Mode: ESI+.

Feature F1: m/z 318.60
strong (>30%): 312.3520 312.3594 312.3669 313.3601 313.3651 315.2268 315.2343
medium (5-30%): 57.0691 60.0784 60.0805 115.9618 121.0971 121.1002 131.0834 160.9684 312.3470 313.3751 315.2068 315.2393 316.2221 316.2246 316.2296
Low-mass fragments fit 60.0805 C3H10N+. tR 32.0 min.

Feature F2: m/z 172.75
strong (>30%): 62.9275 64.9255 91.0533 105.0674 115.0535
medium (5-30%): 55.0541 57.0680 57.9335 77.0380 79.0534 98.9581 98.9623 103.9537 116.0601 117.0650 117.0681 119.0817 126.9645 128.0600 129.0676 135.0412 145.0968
No annotation. tR 32.0 min.

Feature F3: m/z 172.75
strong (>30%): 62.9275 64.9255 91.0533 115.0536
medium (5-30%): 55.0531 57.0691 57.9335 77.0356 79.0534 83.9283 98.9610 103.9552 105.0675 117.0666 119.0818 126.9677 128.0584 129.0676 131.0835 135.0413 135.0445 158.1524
No confident match or formula. tR 32.0 min.

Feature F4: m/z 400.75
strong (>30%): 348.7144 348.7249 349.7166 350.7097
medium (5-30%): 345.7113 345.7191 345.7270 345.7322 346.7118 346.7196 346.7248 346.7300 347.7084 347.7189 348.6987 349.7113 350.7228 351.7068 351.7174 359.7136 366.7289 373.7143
Reads as inorganic or metal-containing ion. tR 32.0 min.

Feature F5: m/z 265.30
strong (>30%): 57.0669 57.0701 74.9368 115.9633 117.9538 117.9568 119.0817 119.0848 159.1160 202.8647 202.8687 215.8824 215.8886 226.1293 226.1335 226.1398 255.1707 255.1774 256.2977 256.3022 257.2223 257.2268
Low-mass fragments fit 57.0701 C4H9+. tR 32.0 min.

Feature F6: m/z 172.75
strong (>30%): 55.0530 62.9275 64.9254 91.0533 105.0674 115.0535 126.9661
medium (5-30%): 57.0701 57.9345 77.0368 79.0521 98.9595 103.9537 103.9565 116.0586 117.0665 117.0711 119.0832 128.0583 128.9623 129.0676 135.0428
No annotation. tR 32.0 min.

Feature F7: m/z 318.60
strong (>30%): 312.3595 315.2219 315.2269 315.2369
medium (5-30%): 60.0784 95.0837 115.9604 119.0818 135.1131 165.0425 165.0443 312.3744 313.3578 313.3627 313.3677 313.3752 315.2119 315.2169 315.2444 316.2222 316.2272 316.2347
Unassigned. tR 32.1 min.

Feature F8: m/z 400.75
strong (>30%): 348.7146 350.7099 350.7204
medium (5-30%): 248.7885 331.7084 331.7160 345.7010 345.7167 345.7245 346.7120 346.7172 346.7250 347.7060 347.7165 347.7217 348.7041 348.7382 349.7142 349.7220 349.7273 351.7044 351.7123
Reads as inorganic or metal-containing ion. tR 32.1 min.

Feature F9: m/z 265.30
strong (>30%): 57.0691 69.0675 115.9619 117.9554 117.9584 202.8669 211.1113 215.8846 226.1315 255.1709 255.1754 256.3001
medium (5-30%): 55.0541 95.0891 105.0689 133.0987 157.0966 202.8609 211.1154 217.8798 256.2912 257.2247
Low-mass fragments fit 55.0541 C4H7+. tR 32.1 min.

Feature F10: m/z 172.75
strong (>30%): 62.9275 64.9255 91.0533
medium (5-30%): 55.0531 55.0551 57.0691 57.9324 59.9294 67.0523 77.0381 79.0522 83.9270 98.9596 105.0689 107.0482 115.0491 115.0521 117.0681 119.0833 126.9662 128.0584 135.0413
Unassigned. tR 32.1 min.

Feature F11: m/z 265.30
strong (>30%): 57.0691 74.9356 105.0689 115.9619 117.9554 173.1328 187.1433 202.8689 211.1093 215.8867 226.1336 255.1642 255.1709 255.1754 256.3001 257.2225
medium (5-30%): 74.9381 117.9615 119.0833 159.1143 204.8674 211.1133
Unknown. tR 32.1 min.

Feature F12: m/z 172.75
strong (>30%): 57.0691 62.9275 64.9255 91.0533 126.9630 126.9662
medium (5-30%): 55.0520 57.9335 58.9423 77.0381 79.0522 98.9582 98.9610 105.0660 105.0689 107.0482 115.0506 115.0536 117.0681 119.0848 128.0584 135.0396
No annotation. tR 32.1 min.

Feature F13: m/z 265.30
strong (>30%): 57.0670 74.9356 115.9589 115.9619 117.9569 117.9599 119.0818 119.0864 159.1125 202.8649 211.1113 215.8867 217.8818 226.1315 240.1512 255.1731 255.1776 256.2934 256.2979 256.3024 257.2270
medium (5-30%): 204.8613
Unassigned. tR 32.1 min.

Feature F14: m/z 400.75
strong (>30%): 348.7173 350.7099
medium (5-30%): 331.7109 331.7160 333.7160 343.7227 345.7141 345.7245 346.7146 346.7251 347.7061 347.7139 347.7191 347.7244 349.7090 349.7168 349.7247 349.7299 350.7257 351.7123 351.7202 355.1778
Reads as inorganic or metal-containing ion. tR 32.1 min.

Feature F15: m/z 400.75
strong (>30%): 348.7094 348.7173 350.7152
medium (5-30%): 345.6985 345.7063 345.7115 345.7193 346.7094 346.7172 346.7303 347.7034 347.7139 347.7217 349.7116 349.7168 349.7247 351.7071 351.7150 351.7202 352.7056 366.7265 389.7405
Reads as inorganic or metal-containing ion. tR 32.1 min.

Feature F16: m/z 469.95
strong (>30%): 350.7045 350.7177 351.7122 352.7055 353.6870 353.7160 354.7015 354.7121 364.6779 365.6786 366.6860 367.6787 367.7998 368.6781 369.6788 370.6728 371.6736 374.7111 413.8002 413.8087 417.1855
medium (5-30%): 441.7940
Reads as inorganic or metal-containing ion. tR 32.0 min.

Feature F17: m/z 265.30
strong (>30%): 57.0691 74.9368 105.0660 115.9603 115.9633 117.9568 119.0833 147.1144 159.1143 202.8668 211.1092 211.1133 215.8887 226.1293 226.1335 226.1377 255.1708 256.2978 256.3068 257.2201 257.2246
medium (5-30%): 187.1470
No annotation. tR 32.0 min.

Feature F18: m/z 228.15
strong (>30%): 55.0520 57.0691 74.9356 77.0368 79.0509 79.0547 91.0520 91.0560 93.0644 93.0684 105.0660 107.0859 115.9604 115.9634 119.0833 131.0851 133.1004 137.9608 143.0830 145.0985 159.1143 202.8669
Low-mass fragments fit 107.0859 C8H11+, 79.0547 C6H7+. tR 32.1 min.

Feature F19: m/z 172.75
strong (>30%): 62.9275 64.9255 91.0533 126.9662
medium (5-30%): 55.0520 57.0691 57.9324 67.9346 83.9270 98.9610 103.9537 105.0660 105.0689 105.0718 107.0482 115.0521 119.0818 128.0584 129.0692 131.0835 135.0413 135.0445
No annotation. tR 32.1 min.

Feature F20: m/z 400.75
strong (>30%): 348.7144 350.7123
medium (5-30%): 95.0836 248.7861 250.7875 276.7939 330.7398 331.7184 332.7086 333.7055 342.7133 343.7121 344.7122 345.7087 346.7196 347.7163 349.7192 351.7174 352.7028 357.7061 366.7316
Reads as inorganic or metal-containing ion. tR 32.0 min.

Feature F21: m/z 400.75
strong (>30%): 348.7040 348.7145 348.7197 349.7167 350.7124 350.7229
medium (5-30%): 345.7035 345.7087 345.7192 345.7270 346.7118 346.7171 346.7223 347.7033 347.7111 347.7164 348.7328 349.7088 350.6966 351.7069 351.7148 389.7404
Reads as inorganic or metal-containing ion. tR 32.0 min.

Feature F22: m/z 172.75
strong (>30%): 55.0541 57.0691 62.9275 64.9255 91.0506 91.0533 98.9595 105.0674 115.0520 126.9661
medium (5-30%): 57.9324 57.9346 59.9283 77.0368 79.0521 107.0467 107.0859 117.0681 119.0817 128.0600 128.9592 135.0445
Unknown. tR 32.0 min.

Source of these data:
Organism listed for the study: Water
This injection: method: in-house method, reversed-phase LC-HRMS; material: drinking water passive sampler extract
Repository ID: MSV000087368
